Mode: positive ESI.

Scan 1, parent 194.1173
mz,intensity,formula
194.1174,100,C11H16NO2+ precursor
135.0440,50,C8H7O2+
177.1046,9,
89.0602,7,
170.9755,6,
136.0491,5,
142.9801,4,
172.9528,4,
188.9243,4,
107.0508,4,
141.9720,3,
109.9602,2,
117.9990,2,
84.9610,2,
133.0874,2,
178.0635,2,
177.0689,2,
190.9663,2,
Assignment: The ion is C11H16NO2+. A better scan would help confirm this. It comes off at 1.4 min.

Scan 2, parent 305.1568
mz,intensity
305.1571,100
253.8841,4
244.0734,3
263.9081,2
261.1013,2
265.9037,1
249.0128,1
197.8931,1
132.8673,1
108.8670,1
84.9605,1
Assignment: Best ion formula, uncertain: C12H26NaO7+. A better scan would help confirm this. It comes off at 1.4 min.

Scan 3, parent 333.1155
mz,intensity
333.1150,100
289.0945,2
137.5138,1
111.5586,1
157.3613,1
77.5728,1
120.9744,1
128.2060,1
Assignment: Best ion formula, uncertain: C12H22NaO9+. A better scan would help confirm this. It comes off at 1.4 min.

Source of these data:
Species: Homo sapiens
Acquired on: Q Exactive
Preparation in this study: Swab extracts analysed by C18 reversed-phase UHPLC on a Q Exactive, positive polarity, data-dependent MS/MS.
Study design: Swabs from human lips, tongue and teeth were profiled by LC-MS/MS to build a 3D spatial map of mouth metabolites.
Method: C18 RP-UHPLC, Q Exactive, positive mode
Material: mouth swab
Title: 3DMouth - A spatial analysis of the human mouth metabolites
